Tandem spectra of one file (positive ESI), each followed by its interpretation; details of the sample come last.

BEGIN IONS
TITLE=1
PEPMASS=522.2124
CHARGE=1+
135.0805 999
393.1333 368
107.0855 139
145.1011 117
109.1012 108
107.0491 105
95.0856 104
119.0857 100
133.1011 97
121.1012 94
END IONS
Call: Ion formula probably C29H32NO8+. Estimated probability 0.75. Eluted at 9.8 min.
Fragment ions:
  m/z 95.0856 C7H11+
  m/z 107.0491 C7H7O+
  m/z 107.0855 C8H11+
  m/z 109.1012 C8H13+
  m/z 119.0857 C9H11+
  m/z 121.1012 C9H13+
  m/z 133.1011 C10H13+
  m/z 135.0805 C9H11O+
  m/z 145.1011 C11H13+
  m/z 393.1333 C23H21O6+

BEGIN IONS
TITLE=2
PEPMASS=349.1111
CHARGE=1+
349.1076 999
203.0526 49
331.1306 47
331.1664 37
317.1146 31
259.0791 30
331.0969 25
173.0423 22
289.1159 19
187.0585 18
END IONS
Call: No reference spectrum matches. No formula scored well. Neutral losses: C6H10O4 to 203.0526, C6H10O5 to 187.0585. Eluted at 0.7 min.

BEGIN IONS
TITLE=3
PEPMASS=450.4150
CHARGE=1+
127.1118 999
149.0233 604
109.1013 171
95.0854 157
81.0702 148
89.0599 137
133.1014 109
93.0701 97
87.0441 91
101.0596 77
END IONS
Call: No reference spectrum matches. No formula scored well. Low-mass fragments fit 133.1014 C10H13+, 127.1118 C8H15O+, 109.1013 C8H13+, 101.0596 C5H9O2+, 95.0854 C7H11+, 93.0701 C7H9+, 89.0599 C4H9O2+, 87.0441 C4H7O2+, 81.0702 C6H9+. Eluted at 11.2 min.

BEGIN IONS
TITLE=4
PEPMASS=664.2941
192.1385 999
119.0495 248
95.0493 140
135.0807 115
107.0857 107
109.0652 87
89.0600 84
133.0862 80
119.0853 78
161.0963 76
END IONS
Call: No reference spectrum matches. Candidate ion formulas, none certain: C31H47NNaO13+, score 0.11. Low-mass fragments fit 135.0807 C9H11O+, 133.0862 C6H13O3+, 119.0853 C9H11+, 109.0652 C7H9O+, 107.0857 C8H11+, 95.0493 C6H7O+, 89.0600 C4H9O2+. Eluted at 8.0 min.

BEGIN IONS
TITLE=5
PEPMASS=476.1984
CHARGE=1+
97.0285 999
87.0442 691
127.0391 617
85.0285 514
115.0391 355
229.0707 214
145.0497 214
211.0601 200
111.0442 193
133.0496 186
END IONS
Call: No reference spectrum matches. No formula scored well. Low-mass fragments fit 145.0497 C6H9O4+, 133.0496 C5H9O4+, 127.0391 C6H7O3+, 115.0391 C5H7O3+, 111.0442 C6H7O2+, 97.0285 C5H5O2+, 87.0442 C4H7O2+, 85.0285 C4H5O2+. Eluted at 0.9 min.

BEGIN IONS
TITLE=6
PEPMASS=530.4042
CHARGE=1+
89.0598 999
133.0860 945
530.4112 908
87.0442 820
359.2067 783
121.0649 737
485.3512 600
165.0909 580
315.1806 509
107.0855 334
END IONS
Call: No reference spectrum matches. Candidate ion formulas, none certain: C29H56NO7+, score 0.52. Under C29H56NO7+: fragment formulas: 359.2067 C18H31O7+, 315.1806 C16H27O6+, 165.0909 C10H13O2+, 121.0649 C8H9O+, 107.0855 C8H11+, 87.0442 C4H7O2+. Eluted at 10.8 min.

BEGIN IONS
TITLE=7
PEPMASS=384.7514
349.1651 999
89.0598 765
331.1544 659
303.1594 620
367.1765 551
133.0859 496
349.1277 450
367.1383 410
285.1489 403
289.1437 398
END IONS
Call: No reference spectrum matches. No formula scored well. Low-mass fragments fit 133.0859 C6H13O3+, 89.0598 C4H9O2+. Eluted at 6.0 min.

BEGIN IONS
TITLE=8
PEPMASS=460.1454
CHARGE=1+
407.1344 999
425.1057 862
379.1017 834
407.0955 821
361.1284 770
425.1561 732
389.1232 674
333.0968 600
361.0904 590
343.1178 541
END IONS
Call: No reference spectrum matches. No formula scored well. Eluted at 3.0 min.

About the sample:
Source given for the study: environmental samples
Instrument: Q Exactive
Study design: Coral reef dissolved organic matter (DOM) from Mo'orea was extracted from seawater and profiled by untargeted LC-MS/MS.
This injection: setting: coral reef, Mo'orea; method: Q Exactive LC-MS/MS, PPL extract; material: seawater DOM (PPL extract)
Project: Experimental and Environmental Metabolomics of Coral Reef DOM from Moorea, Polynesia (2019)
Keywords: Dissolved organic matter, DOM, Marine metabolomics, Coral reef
